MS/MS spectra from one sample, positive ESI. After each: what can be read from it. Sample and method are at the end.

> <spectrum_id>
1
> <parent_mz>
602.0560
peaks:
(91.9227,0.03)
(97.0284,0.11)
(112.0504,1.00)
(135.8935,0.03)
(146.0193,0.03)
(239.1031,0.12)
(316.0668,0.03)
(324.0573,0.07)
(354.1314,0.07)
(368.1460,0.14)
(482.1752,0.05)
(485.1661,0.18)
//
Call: [M+H]+ of C14H26N3O17P3; a weak lead is 4-Diphosphocytidyl-2-C-methyl-erythritol 2-phosphate, CC(CO)(OP(=O)(O)O)C(O)COP(=O)(O)OP(=O)(O)OCC1OC(n2ccc(N)nc2=O)C(O)C1O or something close to it. Class: Pyrimidine nucleotides. Estimated probability 0.53. Eluted at 0.9 min.
Chance of each structure for C14H26N3O17P3 [M+H]+: 4-Diphosphocytidyl-2-C-methyl-erythritol 2-phosphate, CC(CO)(OP(=O)(O)O)C(O)COP(=O)(O)OP(=O)(O)OCC1OC(n2ccc(N)nc2=O)C(O)C1O, p=41%; COC(C(O)C(O)CO)P(=O)(O)OCC1OC(n2ccc(N)nc2=O)C(O)C1OP(=O)(O)OP(=O)(O)O, p=4%; CC(CO)(OP(=O)(O)O)C(O)COC1C(O)C(COP(=O)(O)OP(=O)(O)O)OC1n1ccc(N)nc1=O, p=3%; none of these, p=52%
Assigned peaks: 97.0284 = C5H5O2+; 112.0504 = C4H6N3O+; 239.1031 = C11H15N2O4+; 354.1314 = C13H25NO8P+

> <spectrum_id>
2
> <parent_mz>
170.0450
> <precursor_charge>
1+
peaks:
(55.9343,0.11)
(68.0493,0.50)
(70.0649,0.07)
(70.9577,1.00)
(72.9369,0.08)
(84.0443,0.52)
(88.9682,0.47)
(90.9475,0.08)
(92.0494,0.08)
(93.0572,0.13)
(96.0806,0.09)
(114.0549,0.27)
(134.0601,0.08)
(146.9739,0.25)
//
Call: Composition C7H8NO4+; not identified further. Another ion of the same compound would help confirm this. Some main peaks are unassigned, so the spectrum may be mixed. Eluted at 1.0 min.

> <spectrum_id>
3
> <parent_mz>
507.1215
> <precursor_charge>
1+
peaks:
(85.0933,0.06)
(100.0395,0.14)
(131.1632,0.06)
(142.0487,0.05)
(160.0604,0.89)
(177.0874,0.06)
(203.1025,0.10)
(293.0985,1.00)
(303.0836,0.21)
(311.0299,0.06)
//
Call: Small ions: 160.0604 C6H10NO4+, 100.0395 C4H6NO2+. Candidate ion formulas, none certain: C18H27N4O9S2+ (88% of fragment height). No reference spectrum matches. Eluted at 1.1 min.

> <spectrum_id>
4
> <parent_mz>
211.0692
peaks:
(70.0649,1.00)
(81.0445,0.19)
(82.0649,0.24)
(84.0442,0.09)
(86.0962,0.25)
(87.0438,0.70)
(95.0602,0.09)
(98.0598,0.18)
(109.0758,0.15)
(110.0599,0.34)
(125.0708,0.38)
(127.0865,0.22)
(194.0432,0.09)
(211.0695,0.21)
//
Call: Tentatively Aceglutamide, CC(=O)NC(CCC(N)=O)C(=O)O (C7H12N2O4, [M+Na]+). This spectrum alone may not be enough to confirm it. Estimated probability 0.61. Eluted at 1.1 min.
Chance of each structure for C7H12N2O4 [M+Na]+: Aceglutamide, CC(=O)NC(CCC(N)=O)C(=O)O, p=61%; none of these, p=39%
Assigned peaks: 70.0649 = C4H8N+; 81.0445 = C4H5N2+; 82.0649 = C5H8N+; 84.0442 = C4H6NO+; 86.0962 = C5H12N+; 87.0438 = C4H7O2+; 95.0602 = C5H7N2+; 98.0598 = C5H8NO+; 109.0758 = C6H9N2+; 110.0599 = C6H8NO+; 125.0708 = C6H9N2O+ (loss of CH3NaO3); 127.0865 = C6H11N2O+ (loss of CHNaO3); 194.0432 = C7H9NNaO4+ (loss of NH3); 211.0695 = C7H12N2NaO4+ precursor

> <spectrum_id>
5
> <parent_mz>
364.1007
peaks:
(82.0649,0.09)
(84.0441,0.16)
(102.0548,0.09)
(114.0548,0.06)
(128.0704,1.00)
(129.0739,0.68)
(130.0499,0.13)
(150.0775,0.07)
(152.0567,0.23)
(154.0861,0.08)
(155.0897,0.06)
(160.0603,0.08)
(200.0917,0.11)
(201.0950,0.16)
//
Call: Small ions: 160.0603 C6H10NO4+, 154.0861 C8H12NO2+, 150.0775 C6H8N5+, 130.0499 C5H8NO3+, 128.0704 C6H10NO2+, 114.0548 C5H8NO2+, 102.0548 C4H8NO2+, 84.0441 C4H6NO+, 82.0649 C5H8N+. No formula scored well. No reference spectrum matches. Eluted at 1.1 min.

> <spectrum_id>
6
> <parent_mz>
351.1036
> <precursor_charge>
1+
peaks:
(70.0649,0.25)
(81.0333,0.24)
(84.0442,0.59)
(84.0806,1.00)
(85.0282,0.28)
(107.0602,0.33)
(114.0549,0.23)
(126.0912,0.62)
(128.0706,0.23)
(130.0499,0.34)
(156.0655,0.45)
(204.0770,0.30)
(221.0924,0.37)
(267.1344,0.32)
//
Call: Ion formula probably C12H19N2O10+. Another ion of the same compound would help confirm this. Estimated probability 0.73. Eluted at 1.1 min.
Assigned peaks: 70.0649 = C4H8N+; 81.0333 = C5H5O+; 84.0442 = C4H6NO+; 84.0806 = C5H10N+; 85.0282 = C4H5O2+; 107.0602 = C6H7N2+; 114.0549 = C5H8NO2+; 126.0912 = C7H12NO+; 128.0706 = C6H10NO2+; 130.0499 = C5H8NO3+; 156.0655 = C7H10NO3+; 221.0924 = C11H13N2O3+

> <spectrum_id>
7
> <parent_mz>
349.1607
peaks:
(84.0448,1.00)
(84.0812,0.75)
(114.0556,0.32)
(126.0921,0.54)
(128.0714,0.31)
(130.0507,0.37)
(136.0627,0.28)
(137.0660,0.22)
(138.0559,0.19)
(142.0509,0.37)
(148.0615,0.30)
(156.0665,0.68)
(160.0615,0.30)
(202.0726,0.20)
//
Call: Small ions: 160.0615 C7H6N5+, 148.0615 C6H6N5+, 84.0812 C5H10N+, 84.0448 C4H6NO+. No formula scored well. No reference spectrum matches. Eluted at 1.1 min.

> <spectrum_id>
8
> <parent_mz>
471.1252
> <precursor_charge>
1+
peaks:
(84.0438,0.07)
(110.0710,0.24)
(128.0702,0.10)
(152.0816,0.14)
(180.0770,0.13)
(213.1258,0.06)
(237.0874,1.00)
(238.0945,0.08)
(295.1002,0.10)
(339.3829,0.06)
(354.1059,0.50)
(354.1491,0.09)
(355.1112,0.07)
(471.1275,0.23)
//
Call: Small ions: 152.0816 C7H10N3O+, 128.0702 C6H10NO2+, 110.0710 C5H8N3+, 84.0438 C4H6NO+. No formula scored well. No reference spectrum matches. Eluted at 1.1 min.

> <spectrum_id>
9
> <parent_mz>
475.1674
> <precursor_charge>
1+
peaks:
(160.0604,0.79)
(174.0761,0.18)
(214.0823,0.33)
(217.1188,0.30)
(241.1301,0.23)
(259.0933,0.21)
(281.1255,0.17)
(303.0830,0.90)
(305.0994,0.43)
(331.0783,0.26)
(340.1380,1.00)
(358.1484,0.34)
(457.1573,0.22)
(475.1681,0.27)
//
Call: Mass differences fit H2O to 457.1573. Candidate ion formulas, none certain: C18H27N4O11+ (100% of fragment height). Top candidate: [M+H]+ of C18H26N4O11. If C18H27N4O11+: assigned ions: 457.1573 C18H25N4O10+, 340.1380 C16H22NO7+, 331.0783 C12H15N2O9+, 303.0830 C11H15N2O8+, 259.0933 C10H15N2O6+, 241.1301 C10H17N4O3+, 217.1188 C9H17N2O4+, 214.0823 C8H12N3O4+, 174.0761 C7H12NO4+, 160.0604 C6H10NO4+. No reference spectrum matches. Eluted at 1.2 min.

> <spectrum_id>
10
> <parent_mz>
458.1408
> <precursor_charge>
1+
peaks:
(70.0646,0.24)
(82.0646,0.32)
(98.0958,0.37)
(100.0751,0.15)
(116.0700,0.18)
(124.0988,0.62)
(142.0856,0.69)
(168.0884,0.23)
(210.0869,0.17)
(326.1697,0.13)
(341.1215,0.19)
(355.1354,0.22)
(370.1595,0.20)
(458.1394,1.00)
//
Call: Small ions: 116.0700 C5H10NO2+, 98.0958 C6H12N+, 82.0646 C5H8N+, 70.0646 C4H8N+. No formula scored well. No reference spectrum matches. Eluted at 1.2 min.

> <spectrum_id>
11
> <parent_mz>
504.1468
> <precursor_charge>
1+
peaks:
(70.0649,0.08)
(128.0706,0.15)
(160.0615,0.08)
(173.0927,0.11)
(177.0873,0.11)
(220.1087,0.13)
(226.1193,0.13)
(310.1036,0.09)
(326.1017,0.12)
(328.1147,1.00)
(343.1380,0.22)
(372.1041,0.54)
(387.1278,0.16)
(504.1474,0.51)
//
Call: Mass differences fit C5H8O4 to 372.1041, C6H8O6 to 328.1147. Small ions: 160.0615 C7H6N5+, 128.0706 C6H10NO2+, 70.0649 C4H8N+. No formula scored well. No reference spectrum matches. Eluted at 1.2 min.

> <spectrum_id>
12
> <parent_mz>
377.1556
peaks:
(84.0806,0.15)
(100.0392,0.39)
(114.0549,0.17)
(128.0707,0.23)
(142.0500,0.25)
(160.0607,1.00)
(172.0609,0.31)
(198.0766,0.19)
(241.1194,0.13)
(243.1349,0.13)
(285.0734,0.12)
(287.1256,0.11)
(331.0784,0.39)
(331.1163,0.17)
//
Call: Ion formula probably C15H25N2O9+. Class: Carboxylic acids and derivatives. Estimated probability 0.70. Eluted at 1.2 min.
Assigned peaks: 84.0806 = C5H10N+; 100.0392 = C4H6NO2+; 114.0549 = C5H8NO2+; 128.0707 = C6H10NO2+; 142.0500 = C6H8NO3+; 160.0607 = C6H10NO4+; 172.0609 = C7H10NO4+; 198.0766 = C9H12NO4+

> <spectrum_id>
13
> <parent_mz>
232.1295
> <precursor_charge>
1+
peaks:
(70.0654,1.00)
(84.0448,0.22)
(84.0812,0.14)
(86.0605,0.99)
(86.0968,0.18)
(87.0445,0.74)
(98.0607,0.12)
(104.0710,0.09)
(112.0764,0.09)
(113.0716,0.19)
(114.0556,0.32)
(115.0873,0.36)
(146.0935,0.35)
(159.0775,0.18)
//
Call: C9H18N3O4+; most likely C9H17N3O4 as [M+H]+. No structure assigned. Class: Carboxylic acids and derivatives. Estimated probability 0.86. Eluted at 1.3 min.
Assigned peaks: 70.0654 = C4H8N+; 84.0448 = C4H6NO+; 84.0812 = C5H10N+; 86.0605 = C4H8NO+; 86.0968 = C5H12N+; 87.0445 = C4H7O2+; 98.0607 = C5H8NO+; 104.0710 = C4H10NO2+; 112.0764 = C6H10NO+; 113.0716 = C5H9N2O+; 114.0556 = C5H8NO2+; 115.0873 = C5H11N2O+

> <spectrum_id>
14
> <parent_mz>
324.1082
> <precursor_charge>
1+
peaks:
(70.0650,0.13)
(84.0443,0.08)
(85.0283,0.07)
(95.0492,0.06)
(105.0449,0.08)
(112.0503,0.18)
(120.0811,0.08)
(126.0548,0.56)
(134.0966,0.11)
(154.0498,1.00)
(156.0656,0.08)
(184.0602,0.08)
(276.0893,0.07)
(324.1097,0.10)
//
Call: Ion formula probably C15H18NO7+. Estimated probability 0.81. Eluted at 1.4 min.
Assigned peaks: 70.0650 = C4H8N+; 84.0443 = C4H6NO+; 85.0283 = C4H5O2+; 95.0492 = C6H7O+; 120.0811 = C8H10N+; 126.0548 = C6H8NO2+; 134.0966 = C9H12N+; 154.0498 = C7H8NO3+; 156.0656 = C7H10NO3+; 184.0602 = C8H10NO4+; 324.1097 = C15H18NO7+ precursor

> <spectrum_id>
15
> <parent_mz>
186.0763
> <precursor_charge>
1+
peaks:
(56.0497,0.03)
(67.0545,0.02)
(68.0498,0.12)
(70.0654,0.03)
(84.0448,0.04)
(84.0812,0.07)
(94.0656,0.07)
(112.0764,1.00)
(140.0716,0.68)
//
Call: C8H12NO4+; most likely C8H11NO4 as [M+H]+. No structure assigned. Estimated probability 0.89. Eluted at 1.4 min.
Chance of each structure for C8H11NO4 [M+H]+: CC(=O)CN1C(=O)CCC1C(=O)O (in silico), p=9%; 1-(2-oxopropanoyl)pyrrolidine-2-carboxylic acid, CC(=O)C(=O)N1CCCC1C(=O)O, p=5%; none of these, p=86%
Assigned peaks: 68.0498 = C4H6N+; 84.0448 = C4H6NO+; 84.0812 = C5H10N+; 94.0656 = C6H8N+ (loss of C2H4O4); 112.0764 = C6H10NO+ (loss of C2H2O3)

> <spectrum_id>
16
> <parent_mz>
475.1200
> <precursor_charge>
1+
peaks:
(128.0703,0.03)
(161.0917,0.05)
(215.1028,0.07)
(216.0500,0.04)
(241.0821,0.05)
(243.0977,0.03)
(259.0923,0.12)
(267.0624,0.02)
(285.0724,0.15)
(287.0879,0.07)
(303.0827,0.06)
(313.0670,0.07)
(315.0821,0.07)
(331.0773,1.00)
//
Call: Candidate ion formulas, none certain: C18H23N2O13+ (97% of fragment height). Top candidate: [M+H]+ of C18H22N2O13. If C18H23N2O13+: main product ions: 331.0773 C12H15N2O9+, 315.0821 C12H15N2O8+, 313.0670 C12H13N2O8+, 303.0827 C11H15N2O8+, 287.0879 C11H15N2O7+, 285.0724 C11H13N2O7+, 259.0923 C10H15N2O6+, 241.0821 C10H13N2O5+, 216.0500 C8H10NO6+, 215.1028 C9H15N2O4+, 161.0917 C6H13N2O3+. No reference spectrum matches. Eluted at 1.4 min.

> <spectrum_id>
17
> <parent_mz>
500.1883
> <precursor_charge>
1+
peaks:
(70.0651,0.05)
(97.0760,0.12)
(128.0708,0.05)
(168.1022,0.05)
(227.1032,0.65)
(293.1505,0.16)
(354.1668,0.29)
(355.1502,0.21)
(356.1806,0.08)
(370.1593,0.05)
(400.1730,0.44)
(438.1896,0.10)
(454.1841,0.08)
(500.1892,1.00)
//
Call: Small ions: 168.1022 C9H14NO2+, 128.0708 C6H10NO2+, 97.0760 C5H9N2+, 70.0651 C4H8N+. No formula scored well. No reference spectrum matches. Eluted at 1.4 min.

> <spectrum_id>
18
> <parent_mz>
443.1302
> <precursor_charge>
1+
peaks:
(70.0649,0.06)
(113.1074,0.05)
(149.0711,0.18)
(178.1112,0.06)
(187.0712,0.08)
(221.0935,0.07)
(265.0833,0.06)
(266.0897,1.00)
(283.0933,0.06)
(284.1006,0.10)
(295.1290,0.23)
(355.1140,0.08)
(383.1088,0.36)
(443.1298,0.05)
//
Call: Mass differences fit C2H4O2 to 383.1088. Small ions: 70.0649 C4H8N+. No formula scored well. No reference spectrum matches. Eluted at 1.4 min.

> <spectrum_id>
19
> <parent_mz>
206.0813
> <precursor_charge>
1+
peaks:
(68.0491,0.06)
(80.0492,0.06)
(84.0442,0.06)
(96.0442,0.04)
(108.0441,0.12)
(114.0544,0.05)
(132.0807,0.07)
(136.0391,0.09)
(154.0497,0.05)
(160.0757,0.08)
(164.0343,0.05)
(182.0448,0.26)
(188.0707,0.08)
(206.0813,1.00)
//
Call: Composition C11H12NO3+; not identified further. Estimated probability 0.98. Eluted at 1.5 min.
Assigned peaks: 68.0491 = C4H6N+; 80.0492 = C5H6N+; 84.0442 = C4H6NO+; 96.0442 = C5H6NO+; 108.0441 = C6H6NO+ (loss of C5H6O2); 114.0544 = C5H8NO2+ (loss of C6H4O); 132.0807 = C9H10N+ (loss of C2H2O3); 136.0391 = C7H6NO2+ (loss of C4H6O); 154.0497 = C7H8NO3+ (loss of C4H4); 160.0757 = C10H10NO+ (loss of CH2O2); 164.0343 = C8H6NO3+ (loss of C3H6); 188.0707 = C11H10NO2+ (loss of H2O); 206.0813 = C11H12NO3+ precursor

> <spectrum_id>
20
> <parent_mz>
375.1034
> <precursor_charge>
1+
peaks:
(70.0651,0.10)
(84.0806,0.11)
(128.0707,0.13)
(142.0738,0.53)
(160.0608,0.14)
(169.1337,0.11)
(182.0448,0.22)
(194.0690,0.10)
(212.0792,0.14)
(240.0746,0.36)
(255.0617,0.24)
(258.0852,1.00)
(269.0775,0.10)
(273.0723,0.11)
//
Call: C14H19N2O10+; most likely C14H18N2O10 as [M+H]+. No structure assigned. Estimated probability 0.77. Eluted at 1.5 min.
Assigned peaks: 70.0651 = C4H8N+; 84.0806 = C5H10N+; 128.0707 = C6H10NO2+; 160.0608 = C6H10NO4+; 182.0448 = C8H8NO4+; 194.0690 = C9H10N2O3+•; 212.0792 = C9H12N2O4+•; 240.0746 = C10H12N2O5+•; 255.0617 = C10H11N2O6+; 258.0852 = C10H14N2O6+•; 269.0775 = C11H13N2O6+; 273.0723 = C10H13N2O7+

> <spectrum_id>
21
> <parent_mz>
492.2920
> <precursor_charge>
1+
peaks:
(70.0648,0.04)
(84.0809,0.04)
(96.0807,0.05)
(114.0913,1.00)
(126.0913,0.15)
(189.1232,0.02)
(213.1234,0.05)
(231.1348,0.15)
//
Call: Small ions: 126.0913 C7H12NO+, 114.0913 C6H12NO+. No formula scored well. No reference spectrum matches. Eluted at 1.6 min.

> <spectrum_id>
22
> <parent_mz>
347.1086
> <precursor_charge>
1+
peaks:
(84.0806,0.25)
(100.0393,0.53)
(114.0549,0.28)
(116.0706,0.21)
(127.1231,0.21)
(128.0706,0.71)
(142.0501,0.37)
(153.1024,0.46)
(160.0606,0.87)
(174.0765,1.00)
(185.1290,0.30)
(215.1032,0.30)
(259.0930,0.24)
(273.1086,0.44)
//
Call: C13H19N2O9+; most likely C13H18N2O9 as [M+H]+. No structure assigned. Class: Carboxylic acids and derivatives. Estimated probability 0.78. Eluted at 1.6 min.
Assigned peaks: 84.0806 = C5H10N+; 100.0393 = C4H6NO2+; 114.0549 = C5H8NO2+; 116.0706 = C5H10NO2+; 127.1231 = C7H15N2+; 128.0706 = C6H10NO2+; 142.0501 = C6H8NO3+; 153.1024 = C8H13N2O+; 160.0606 = C6H10NO4+; 174.0765 = C7H12NO4+; 185.1290 = C9H17N2O2+; 215.1032 = C9H15N2O4+; 259.0930 = C10H15N2O6+ (loss of C3H4O3); 273.1086 = C11H17N2O6+ (loss of C2H2O3)

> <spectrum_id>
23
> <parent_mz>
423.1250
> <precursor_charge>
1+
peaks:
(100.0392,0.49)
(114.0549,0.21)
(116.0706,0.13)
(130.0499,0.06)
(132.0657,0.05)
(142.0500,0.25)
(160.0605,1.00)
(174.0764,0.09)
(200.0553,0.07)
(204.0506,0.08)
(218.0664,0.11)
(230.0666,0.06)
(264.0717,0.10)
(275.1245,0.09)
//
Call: [M+H]+ of C15H22N2O12; a weak lead is COC(=O)CC(C(=O)O)N(CCNC(CC(=O)O)C(=O)O)C(CC(=O)O)C(=O)O or something close to it. Class: Carboxylic acids and derivatives. Estimated probability 0.51. Eluted at 1.7 min.
Chance of each structure for C15H22N2O12 [M+H]+: COC(=O)CC(C(=O)O)N(CCNC(CC(=O)O)C(=O)O)C(CC(=O)O)C(=O)O, p=15%; none of these, p=85%
Assigned peaks: 100.0392 = C4H6NO2+; 114.0549 = C5H8NO2+; 116.0706 = C5H10NO2+; 130.0499 = C5H8NO3+; 132.0657 = C5H10NO3+; 142.0500 = C6H8NO3+; 160.0605 = C6H10NO4+; 174.0764 = C7H12NO4+; 200.0553 = C8H10NO5+; 204.0506 = C7H10NO6+; 218.0664 = C8H12NO6+; 230.0666 = C9H12NO6+; 264.0717 = C9H14NO8+; 275.1245 = C11H19N2O6+

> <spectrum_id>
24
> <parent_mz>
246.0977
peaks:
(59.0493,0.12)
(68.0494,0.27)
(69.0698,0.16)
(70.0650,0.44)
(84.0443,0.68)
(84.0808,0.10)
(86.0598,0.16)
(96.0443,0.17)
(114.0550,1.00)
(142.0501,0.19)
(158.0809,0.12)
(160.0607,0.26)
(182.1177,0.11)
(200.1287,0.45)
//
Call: Ion formula probably C10H16NO6+. Estimated probability 0.83. Eluted at 1.7 min.
Chance of each structure for C10H15NO6 [M+H]+: O=C1C=CC(OC2OCC(O)C(O)C2O)CN1 (in silico), p=5%; C=CCOC(=O)NC1C2OCC(O2)C(O)C1O, p=4%; CC(=O)OCC1OC2OC(C)=NC2C(O)C1O, p=4%; none of these, p=87%
Assigned peaks: 59.0493 = C3H7O+; 68.0494 = C4H6N+; 69.0698 = C5H9+; 70.0650 = C4H8N+; 84.0443 = C4H6NO+; 84.0808 = C5H10N+; 86.0598 = C4H8NO+; 96.0443 = C5H6NO+; 114.0550 = C5H8NO2+; 142.0501 = C6H8NO3+; 158.0809 = C7H12NO3+ (loss of C3H4O3); 160.0607 = C6H10NO4+ (loss of C4H6O2)

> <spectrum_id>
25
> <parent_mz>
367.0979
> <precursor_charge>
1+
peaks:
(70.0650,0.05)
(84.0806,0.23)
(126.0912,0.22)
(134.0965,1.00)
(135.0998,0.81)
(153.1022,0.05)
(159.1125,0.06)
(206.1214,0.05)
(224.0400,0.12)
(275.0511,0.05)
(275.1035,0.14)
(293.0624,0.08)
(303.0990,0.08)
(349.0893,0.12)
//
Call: Small ions: 159.1125 C7H15N2O2+, 153.1022 C8H13N2O+, 134.0965 C9H12N+, 126.0912 C7H12NO+, 84.0806 C5H10N+. No formula scored well. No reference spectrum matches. Eluted at 1.7 min.

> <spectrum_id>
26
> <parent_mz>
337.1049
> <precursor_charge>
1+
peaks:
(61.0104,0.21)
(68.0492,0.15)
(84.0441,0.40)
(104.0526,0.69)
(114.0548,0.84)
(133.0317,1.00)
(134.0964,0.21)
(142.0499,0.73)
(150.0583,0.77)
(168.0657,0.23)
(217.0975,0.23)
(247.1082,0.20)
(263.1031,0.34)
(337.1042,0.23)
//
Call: Ion formula probably C15H17N2O7+. A better scan would help confirm this. Estimated probability 0.69. Eluted at 1.8 min.
Assigned peaks: 68.0492 = C4H6N+; 84.0441 = C4H6NO+; 114.0548 = C5H8NO2+; 134.0964 = C9H12N+; 142.0499 = C6H8NO3+; 168.0657 = C8H10NO3+; 217.0975 = C12H13N2O2+; 247.1082 = C13H15N2O3+ (loss of C2H2O4); 263.1031 = C13H15N2O4+ (loss of C2H2O3); 337.1042 = C15H17N2O7+ precursor

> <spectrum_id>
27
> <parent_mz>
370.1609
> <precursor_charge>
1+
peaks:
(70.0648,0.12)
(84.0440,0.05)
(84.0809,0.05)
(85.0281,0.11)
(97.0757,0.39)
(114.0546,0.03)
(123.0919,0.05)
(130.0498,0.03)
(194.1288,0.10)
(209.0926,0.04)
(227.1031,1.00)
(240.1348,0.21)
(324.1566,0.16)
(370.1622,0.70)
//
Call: Ion formula probably C16H24N3O7+. Class: Carboxylic acids and derivatives. Estimated probability 0.81. Eluted at 1.8 min.
Assigned peaks: 70.0648 = C4H8N+; 84.0440 = C4H6NO+; 84.0809 = C5H10N+; 85.0281 = C4H5O2+; 97.0757 = C5H9N2+; 123.0919 = C7H11N2+; 194.1288 = C10H16N3O+; 227.1031 = C10H15N2O4+; 240.1348 = C11H18N3O3+; 370.1622 = C16H24N3O7+ precursor

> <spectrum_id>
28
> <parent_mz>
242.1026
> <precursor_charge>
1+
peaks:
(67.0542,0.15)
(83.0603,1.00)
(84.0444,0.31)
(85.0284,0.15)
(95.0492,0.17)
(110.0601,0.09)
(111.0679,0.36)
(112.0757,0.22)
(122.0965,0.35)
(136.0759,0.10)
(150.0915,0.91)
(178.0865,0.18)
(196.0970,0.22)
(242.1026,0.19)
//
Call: Ion formula probably C11H16NO5+. Estimated probability 0.64. Eluted at 1.9 min.
Chance of each structure for C11H15NO5 [M+H]+: 2-(4-ethenyl-2-oxopyrrolidin-1-yl)pentanedioic acid, C=CC1CC(=O)N(C(CCC(=O)O)C(=O)O)C1, p=9%; 2-(hex-5-ynoylamino)pentanedioic acid, C#CCCCC(=O)NC(CCC(=O)O)C(=O)O, p=5%; none of these, p=86%
Assigned peaks: 67.0542 = C5H7+; 84.0444 = C4H6NO+; 85.0284 = C4H5O2+; 95.0492 = C6H7O+; 110.0601 = C6H8NO+; 112.0757 = C6H10NO+; 122.0965 = C8H12N+; 136.0759 = C8H10NO+; 150.0915 = C9H12NO+ (loss of C2H4O4); 178.0865 = C10H12NO2+ (loss of CH2O2 + H2O); 196.0970 = C10H14NO3+ (loss of CH2O2); 242.1026 = C11H16NO5+ precursor

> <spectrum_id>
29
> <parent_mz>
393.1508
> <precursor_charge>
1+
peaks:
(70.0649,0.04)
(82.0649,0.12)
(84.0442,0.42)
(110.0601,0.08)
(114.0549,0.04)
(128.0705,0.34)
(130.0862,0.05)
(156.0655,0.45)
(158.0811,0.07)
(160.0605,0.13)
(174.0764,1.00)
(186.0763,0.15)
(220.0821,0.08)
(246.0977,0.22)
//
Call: C15H25N2O10+; most likely C15H24N2O10 as [M+H]+. No structure assigned. Class: Carboxylic acids and derivatives. A better scan would help confirm this. Estimated probability 0.81. Eluted at 1.9 min.
Assigned peaks: 70.0649 = C4H8N+; 82.0649 = C5H8N+; 84.0442 = C4H6NO+; 110.0601 = C6H8NO+; 128.0705 = C6H10NO2+; 130.0862 = C6H12NO2+; 156.0655 = C7H10NO3+; 158.0811 = C7H12NO3+; 160.0605 = C6H10NO4+; 174.0764 = C7H12NO4+; 186.0763 = C8H12NO4+; 220.0821 = C8H14NO6+; 246.0977 = C10H16NO6+

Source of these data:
Species: Amycolatopsis japonicum
Mass spectrometer: Orbitrap ID-X
Study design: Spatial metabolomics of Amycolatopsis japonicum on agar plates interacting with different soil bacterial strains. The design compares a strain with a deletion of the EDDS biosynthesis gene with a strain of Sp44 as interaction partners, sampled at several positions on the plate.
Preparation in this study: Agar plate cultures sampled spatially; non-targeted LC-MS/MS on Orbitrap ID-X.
Setting: agar plate
Title: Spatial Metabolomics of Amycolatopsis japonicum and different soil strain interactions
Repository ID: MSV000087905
